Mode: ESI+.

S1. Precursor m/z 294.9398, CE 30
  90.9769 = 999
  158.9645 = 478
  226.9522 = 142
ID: Reads as inorganic or metal-containing ion. Estimated probability 0.80. tR 473 s.

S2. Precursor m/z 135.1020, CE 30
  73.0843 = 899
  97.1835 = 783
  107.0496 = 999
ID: Ion formula C6H15O3+; adduct and structure open. A better scan would help confirm this. Some main peaks are unassigned, so the spectrum may be mixed. tR 464 s.

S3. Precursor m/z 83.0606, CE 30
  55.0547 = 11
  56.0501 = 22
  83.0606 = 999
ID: Likely formula C4H6N2 ([M+H]+, ion C4H7N2+). Estimated probability 0.93. tR 463 s.
Ranked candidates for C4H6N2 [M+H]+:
Fomepizole, Cc1cn[nH]c1: 35%
4-methylimidazole, Cc1cnc[nH]1: 5%
N-methylpyrazole, Cn1cccn1: 4%
5-methyl-1H-pyrazole, Cc1ccn[nH]1: 3%
1-Methylimidazole, Cn1ccnc1: 3%
something else: 50%
Peak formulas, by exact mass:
83.0606 C4H7N2+ (precursor)
56.0501 C3H6N+

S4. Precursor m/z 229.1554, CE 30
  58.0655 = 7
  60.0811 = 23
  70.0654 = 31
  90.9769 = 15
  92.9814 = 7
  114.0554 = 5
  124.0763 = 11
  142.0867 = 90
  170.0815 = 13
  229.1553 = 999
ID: [M]+ of C11H21N2O3; best candidate, uncertain: Tmap, CC(C(=O)N1CCCC1C(=O)[O-])[N+](C)(C)C. Class: Carboxylic acids and derivatives. Estimated probability 0.70. tR 471 s.
Ranked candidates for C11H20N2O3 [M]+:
Tmap, CC(C(=O)N1CCCC1C(=O)[O-])[N+](C)(C)C: 70%
something else: 30%
Peak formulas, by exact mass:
229.1553 C11H21N2O3+ (precursor)
170.0815 C8H12NO3+
142.0867 C7H12NO2+
124.0763 C7H10NO+
114.0554 C5H8NO2+
70.0654 C4H8N+
60.0811 C3H10N+
58.0655 C3H8N+

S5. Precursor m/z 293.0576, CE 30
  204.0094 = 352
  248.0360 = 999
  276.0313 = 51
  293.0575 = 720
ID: Likely 3-(Cystein-S-yl)paracetamol, CC(=O)Nc1ccc(O)c(SCC(N)C(=O)O)c1 (C11H14N2O4S, [M+Na]+). Estimated probability 0.75. tR 460 s.
Ranked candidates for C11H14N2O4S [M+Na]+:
3-(Cystein-S-yl)paracetamol, CC(=O)Nc1ccc(O)c(SCC(N)C(=O)O)c1: 75%
something else: 25%
Peak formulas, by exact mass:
293.0575 C11H14N2NaO4S+ (precursor)
276.0313 C11H11NNaO4S+
248.0360 C10H11NNaO3S+
204.0094 C8H7NNaO2S+

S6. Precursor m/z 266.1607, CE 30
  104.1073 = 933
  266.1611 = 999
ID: Best ion formula, uncertain: C11H24NO6+. This ion alone may not settle the call. Estimated probability 0.76. tR 470 s.
Peak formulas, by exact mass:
266.1611 C11H24NO6+ (precursor)
104.1073 C5H14NO+

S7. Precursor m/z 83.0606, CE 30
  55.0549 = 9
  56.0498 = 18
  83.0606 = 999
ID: Likely formula C4H6N2 ([M+H]+, ion C4H7N2+). Estimated probability 0.93. tR 459 s.
Ranked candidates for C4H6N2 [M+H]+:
Fomepizole, Cc1cn[nH]c1: 35%
4-methylimidazole, Cc1cnc[nH]1: 5%
N-methylpyrazole, Cn1cccn1: 4%
5-methyl-1H-pyrazole, Cc1ccn[nH]1: 3%
1-Methylimidazole, Cn1ccnc1: 3%
something else: 50%
Peak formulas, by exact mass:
83.0606 C4H7N2+ (precursor)
56.0498 C3H6N+

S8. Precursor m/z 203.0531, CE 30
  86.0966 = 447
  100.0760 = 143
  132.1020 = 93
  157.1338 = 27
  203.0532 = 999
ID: Unknown. tR 473 s.

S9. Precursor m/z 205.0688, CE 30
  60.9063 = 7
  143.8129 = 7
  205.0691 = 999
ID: Ion formula C6H14NaO6+; adduct and structure open. This ion alone may not settle the call. tR 474 s.

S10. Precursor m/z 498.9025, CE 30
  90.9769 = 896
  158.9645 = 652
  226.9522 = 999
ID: Reads as salt cluster ion (C7H3O10F6Na6+). Estimated probability 0.96. tR 474 s.

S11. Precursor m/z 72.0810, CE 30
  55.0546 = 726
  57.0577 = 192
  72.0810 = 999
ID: Ion formula C4H10N+; adduct and structure open. Estimated probability 1.00. tR 473 s.
Peak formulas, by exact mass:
72.0810 C4H10N+ (precursor)
55.0546 C4H7+

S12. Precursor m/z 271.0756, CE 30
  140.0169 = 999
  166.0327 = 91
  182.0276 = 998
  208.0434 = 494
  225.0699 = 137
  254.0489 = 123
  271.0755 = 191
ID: Likely 3-(Cystein-S-yl)paracetamol, CC(=O)Nc1ccc(O)c(SCC(N)C(=O)O)c1 (C11H14N2O4S, [M+H]+). Class: Carboxylic acids and derivatives. Estimated probability 0.74. tR 463 s.
Ranked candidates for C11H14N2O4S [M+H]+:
3-(Cystein-S-yl)paracetamol, CC(=O)Nc1ccc(O)c(SCC(N)C(=O)O)c1: 74%
CC(=O)Nc1ccc(O)cc1SCC(N)C(=O)O: 4%
something else: 22%
Peak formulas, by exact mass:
271.0755 C11H15N2O4S+ (precursor)
254.0489 C11H12NO4S+
225.0699 C10H13N2O2S+
208.0434 C10H10NO2S+
182.0276 C8H8NO2S+ from *Sc1cc(NC(C)=O)ccc1O
166.0327 C8H8NOS+
140.0169 C6H6NOS+

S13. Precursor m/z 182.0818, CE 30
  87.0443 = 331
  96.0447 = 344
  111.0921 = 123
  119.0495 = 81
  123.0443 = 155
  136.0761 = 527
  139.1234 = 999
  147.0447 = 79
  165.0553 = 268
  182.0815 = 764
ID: Ion formula C9H12NO3+; adduct and structure open. Class: Carboxylic acids and derivatives. Estimated probability 1.00. tR 470 s.
Peak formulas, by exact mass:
182.0815 C9H12NO3+ (precursor)
165.0553 C9H9O3+
147.0447 C9H7O2+
136.0761 C8H10NO+
123.0443 C7H7O2+
119.0495 C8H7O+
96.0447 C5H6NO+
87.0443 C4H7O2+

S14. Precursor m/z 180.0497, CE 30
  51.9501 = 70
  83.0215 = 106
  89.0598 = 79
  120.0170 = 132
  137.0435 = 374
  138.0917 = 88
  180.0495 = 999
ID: Likely formula C4H7N5O2 ([M+Na]+, ion C4H7N5NaO2+). Estimated probability 0.81. tR 463 s.
Peak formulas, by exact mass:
180.0495 C4H7N5NaO2+ (precursor)
120.0170 C3H3N3NaO+

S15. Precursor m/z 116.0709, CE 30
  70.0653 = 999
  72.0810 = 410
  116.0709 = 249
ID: Likely Proline, O=C(O)C1CCCN1 (C5H9NO2, [M+H]+). Class: Carboxylic acids and derivatives. Estimated probability 0.86. tR 472 s.
Ranked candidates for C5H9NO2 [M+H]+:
Proline, O=C(O)C1CCCN1: 86%
something else: 14%
Peak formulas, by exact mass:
116.0709 C5H10NO2+ (precursor)
72.0810 C4H10N+
70.0653 C4H8N+ pyrrolinium (proline/pyrrolidine immonium)

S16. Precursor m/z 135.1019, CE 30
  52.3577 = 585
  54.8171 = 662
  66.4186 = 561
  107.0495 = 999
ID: Ion formula C6H15O3+; adduct and structure open. A better scan would help confirm this. Some main peaks are unassigned, so the spectrum may be mixed. tR 461 s.

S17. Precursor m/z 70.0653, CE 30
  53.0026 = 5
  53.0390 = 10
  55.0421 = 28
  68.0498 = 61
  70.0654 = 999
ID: Ion formula C4H8N+; adduct and structure open. May be an in-source fragment. tR 462 s.

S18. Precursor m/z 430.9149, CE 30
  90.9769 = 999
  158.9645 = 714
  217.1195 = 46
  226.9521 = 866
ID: Reads as inorganic or metal-containing ion. Estimated probability 0.80. tR 472 s.

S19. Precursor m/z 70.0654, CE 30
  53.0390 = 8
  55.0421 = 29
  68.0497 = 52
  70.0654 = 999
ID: Ion formula C4H8N+; adduct and structure open. May be an in-source fragment. tR 469 s.

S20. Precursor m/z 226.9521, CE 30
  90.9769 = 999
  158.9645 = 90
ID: Reads as salt cluster ion (C3H3O6Na4+). Estimated probability 0.97. tR 472 s.

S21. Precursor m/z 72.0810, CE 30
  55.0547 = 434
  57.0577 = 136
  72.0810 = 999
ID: Ion formula C4H10N+; adduct and structure open. Estimated probability 1.00. tR 462 s.
Peak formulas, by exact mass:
72.0810 C4H10N+ (precursor)
55.0547 C4H7+

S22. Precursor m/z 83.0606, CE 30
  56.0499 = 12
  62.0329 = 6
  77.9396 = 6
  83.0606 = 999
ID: Likely formula C4H6N2 ([M+H]+, ion C4H7N2+). tR 467 s.

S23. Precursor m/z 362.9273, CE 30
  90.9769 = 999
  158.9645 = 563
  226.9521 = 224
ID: Reads as inorganic or metal-containing ion. Estimated probability 0.80. tR 471 s.

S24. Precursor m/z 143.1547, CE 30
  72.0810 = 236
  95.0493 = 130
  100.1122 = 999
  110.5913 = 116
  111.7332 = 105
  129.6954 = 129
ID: Ion formula C8H19N2+; adduct and structure open. Estimated probability 0.99. tR 461 s.
Peak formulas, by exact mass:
100.1122 C6H14N+
72.0810 C4H10N+

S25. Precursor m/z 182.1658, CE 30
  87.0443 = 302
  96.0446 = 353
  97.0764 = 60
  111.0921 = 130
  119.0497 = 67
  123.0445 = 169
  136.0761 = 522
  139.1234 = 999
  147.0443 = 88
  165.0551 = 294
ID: Ion formula C10H20N3+; adduct and structure open. A better scan would help confirm this. The spectrum may be mixed. tR 470 s.

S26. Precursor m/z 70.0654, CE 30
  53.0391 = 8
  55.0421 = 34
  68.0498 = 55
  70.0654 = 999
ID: Ion formula C4H8N+; adduct and structure open. May be an in-source fragment. tR 466 s.

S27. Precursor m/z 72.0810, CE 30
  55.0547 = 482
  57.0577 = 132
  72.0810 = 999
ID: Best ion formula, uncertain: C4H10N+. Estimated probability 0.87. tR 458 s.
Peak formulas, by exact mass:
72.0810 C4H10N+ (precursor)
55.0547 C4H7+

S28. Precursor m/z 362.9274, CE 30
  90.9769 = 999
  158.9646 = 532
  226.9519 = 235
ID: Reads as inorganic or metal-containing ion. Estimated probability 0.80. tR 475 s.

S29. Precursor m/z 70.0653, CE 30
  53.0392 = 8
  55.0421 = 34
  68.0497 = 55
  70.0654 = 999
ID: Ion formula C4H8N+; adduct and structure open. May be an in-source fragment. tR 459 s.

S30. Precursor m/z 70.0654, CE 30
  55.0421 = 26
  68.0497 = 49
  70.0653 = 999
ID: Ion formula C4H8N+; adduct and structure open. May be an in-source fragment. tR 473 s.

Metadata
Source: Homo sapiens
Acquired on: Thermo Q Exactive Plus Orbitrap
Sample: method: HILIC, positive mode; time: time point 14; material: jejunum lumen supernatant; factor: Time point 14
Project: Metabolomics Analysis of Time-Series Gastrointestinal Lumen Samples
